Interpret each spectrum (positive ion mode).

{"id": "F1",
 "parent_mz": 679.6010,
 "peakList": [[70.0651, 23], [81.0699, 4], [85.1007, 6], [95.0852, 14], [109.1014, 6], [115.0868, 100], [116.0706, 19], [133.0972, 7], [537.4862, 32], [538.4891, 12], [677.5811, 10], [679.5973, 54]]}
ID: Likely formula C41H78N2O5 ([M+H]+, ion C41H79N2O5+). Likely class: Carboxylic acids and derivatives. (p = 0.91). RT = 22.5 min.
Assigned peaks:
  m/z 70.0651 C4H8N+
  m/z 81.0699 C6H9+
  m/z 85.1007 C6H13+
  m/z 95.0852 C7H11+
  m/z 109.1014 C8H13+
  m/z 115.0868 C5H11N2O+
  m/z 116.0706 C5H10NO2+
  m/z 133.0972 C5H13N2O2+
  m/z 537.4862 C34H65O4+
  m/z 679.5973 precursor
Ranked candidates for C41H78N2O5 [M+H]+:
  21% CCCCCCCCC=CC(CCCCCCC(=O)NC(CCCN)C(=O)O)OC(=O)CCCCCCCCCCCCCCCCC
  4% CCCCCCCCC=CC(CCCCCCCCC(=O)NC(CCCN)C(=O)O)OC(=O)CCCCCCCCCCCCCCC
  75% something else

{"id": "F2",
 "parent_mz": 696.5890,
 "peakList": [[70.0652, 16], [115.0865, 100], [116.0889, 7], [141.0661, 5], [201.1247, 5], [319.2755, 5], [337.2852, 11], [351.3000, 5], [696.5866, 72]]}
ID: Ion formula probably C40H78N3O6+. (p = 0.64). RT = 22.5 min.
Assigned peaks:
  m/z 70.0652 C4H8N+
  m/z 115.0865 C5H11N2O+
  m/z 141.0661 C6H9N2O2+
  m/z 319.2755 C20H35N2O+
  m/z 337.2852 C20H37N2O2+
  m/z 351.3000 C21H39N2O2+
  m/z 696.5866 precursor

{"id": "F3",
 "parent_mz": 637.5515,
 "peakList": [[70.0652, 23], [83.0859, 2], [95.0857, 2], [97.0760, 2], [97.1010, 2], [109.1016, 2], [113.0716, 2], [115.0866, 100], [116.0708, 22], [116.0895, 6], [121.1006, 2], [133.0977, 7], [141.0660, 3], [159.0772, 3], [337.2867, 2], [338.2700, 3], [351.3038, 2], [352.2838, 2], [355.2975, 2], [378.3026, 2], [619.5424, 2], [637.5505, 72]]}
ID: Likely formula C38H72N2O5 ([M+H]+, ion C38H73N2O5+). Likely class: Carboxylic acids and derivatives. (p = 0.94). RT = 22.5 min.
Assigned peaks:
  m/z 70.0652 C4H8N+
  m/z 115.0866 C5H11N2O+
  m/z 116.0708 C5H10NO2+
  m/z 133.0977 C5H13N2O2+
  m/z 637.5505 precursor
Ranked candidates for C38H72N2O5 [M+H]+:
  12% CCCCCCCCC=CCCCCCCCC(=O)OC(CCCCCCC)CCCCCCC(=O)NC(CCCN)C(=O)O
  4% CCCCCCC=CCCCCCCCC(=O)OC(CCCCCCCC)CCCCCCCC(=O)NC(CCCN)C(=O)O
  4% CCCCCCCCC=CCCCCCCCC(=O)OC(CCCCCCCCCCCC)CC(=O)NC(CCCN)C(=O)O (in silico)
  3% CCCCCCCCC=CCCCCCCCCCC(=O)OC(CCCCCC)CCCCCC(=O)NC(CCCN)C(=O)O
  77% something else

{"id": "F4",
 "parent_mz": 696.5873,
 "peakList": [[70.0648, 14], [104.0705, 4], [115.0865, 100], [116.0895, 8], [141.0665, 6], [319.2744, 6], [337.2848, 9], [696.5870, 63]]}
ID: Ion formula probably C40H78N3O6+. (p = 0.64). RT = 22.5 min.
Assigned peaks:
  m/z 70.0648 C4H8N+
  m/z 115.0865 C5H11N2O+
  m/z 141.0665 C6H9N2O2+
  m/z 319.2744 C20H35N2O+
  m/z 337.2848 C20H37N2O2+
  m/z 696.5870 precursor

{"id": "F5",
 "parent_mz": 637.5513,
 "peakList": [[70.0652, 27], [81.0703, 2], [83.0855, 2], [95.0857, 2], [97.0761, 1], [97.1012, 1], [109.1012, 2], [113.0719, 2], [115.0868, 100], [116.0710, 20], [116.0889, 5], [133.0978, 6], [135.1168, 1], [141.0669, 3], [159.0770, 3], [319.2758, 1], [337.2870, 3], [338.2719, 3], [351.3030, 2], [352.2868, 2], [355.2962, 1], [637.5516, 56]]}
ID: Likely formula C38H72N2O5 ([M+H]+, ion C38H73N2O5+). Likely class: Carboxylic acids and derivatives. (p = 0.94). RT = 22.5 min.
Assigned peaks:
  m/z 70.0652 C4H8N+
  m/z 115.0868 C5H11N2O+
  m/z 116.0710 C5H10NO2+
  m/z 133.0978 C5H13N2O2+
  m/z 637.5516 precursor
Ranked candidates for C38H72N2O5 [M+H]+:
  12% CCCCCCCCC=CCCCCCCCC(=O)OC(CCCCCCC)CCCCCCC(=O)NC(CCCN)C(=O)O
  4% CCCCCCC=CCCCCCCCC(=O)OC(CCCCCCCC)CCCCCCCC(=O)NC(CCCN)C(=O)O
  4% CCCCCCCCC=CCCCCCCCC(=O)OC(CCCCCCCCCCCC)CC(=O)NC(CCCN)C(=O)O (in silico)
  3% CCCCCCCCC=CCCCCCCCCCC(=O)OC(CCCCCC)CCCCCC(=O)NC(CCCN)C(=O)O
  77% something else

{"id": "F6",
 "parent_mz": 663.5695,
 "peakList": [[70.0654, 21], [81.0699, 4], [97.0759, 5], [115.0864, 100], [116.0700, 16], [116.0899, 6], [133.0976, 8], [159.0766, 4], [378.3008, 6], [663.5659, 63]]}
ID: Likely formula C40H74N2O5 ([M+H]+, ion C40H75N2O5+). (p = 0.98). RT = 22.5 min.
Assigned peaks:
  m/z 70.0654 C4H8N+
  m/z 97.0759 C5H9N2+
  m/z 115.0864 C5H11N2O+
  m/z 116.0700 C5H10NO2+
  m/z 133.0976 C5H13N2O2+
  m/z 159.0766 C6H11N2O3+
  m/z 378.3008 C23H40NO3+
  m/z 663.5659 precursor
Ranked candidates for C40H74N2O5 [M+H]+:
  8% CCCCCCCC=CCCCCCCCC(=O)OC(C=CCCCCCCCC)CCCCCCC(=O)NC(CCCN)C(=O)O
  4% CCCCCC=CCC=CCCCCCCCC(=O)OC(CCCCCCCC)CCCCCCCC(=O)NC(CCCN)C(=O)O
  3% CCCCCC=CCC=CCCCCCCCCCCCC(=O)OC(CCCCCC)CCCCCC(=O)NC(CCCN)C(=O)O
  85% something else

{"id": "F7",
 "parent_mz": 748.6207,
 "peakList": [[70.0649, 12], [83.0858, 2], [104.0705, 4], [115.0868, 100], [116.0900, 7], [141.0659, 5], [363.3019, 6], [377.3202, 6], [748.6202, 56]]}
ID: Small ions: 141.0659 C6H9N2O2+, 115.0868 C5H11N2O+, 70.0649 C4H8N+. No formula scored well. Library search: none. RT = 22.5 min

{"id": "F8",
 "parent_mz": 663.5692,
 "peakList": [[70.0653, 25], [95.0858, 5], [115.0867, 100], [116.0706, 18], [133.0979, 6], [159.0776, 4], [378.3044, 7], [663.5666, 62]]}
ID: Likely formula C40H74N2O5 ([M+H]+, ion C40H75N2O5+). (p = 0.98). RT = 22.4 min.
Assigned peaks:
  m/z 70.0653 C4H8N+
  m/z 95.0858 C7H11+
  m/z 115.0867 C5H11N2O+
  m/z 116.0706 C5H10NO2+
  m/z 133.0979 C5H13N2O2+
  m/z 663.5666 precursor
Ranked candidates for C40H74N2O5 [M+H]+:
  8% CCCCCCCC=CCCCCCCCC(=O)OC(C=CCCCCCCCC)CCCCCCC(=O)NC(CCCN)C(=O)O
  4% CCCCCC=CCC=CCCCCCCCC(=O)OC(CCCCCCCC)CCCCCCCC(=O)NC(CCCN)C(=O)O
  3% CCCCCC=CCC=CCCCCCCCCCCCC(=O)OC(CCCCCC)CCCCCC(=O)NC(CCCN)C(=O)O
  85% something else

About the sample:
Source: Vibrio coralliilyticus
Acquired on: impact II
Material: bacterial culture from coral isolate
Extract: fresh (wet) material
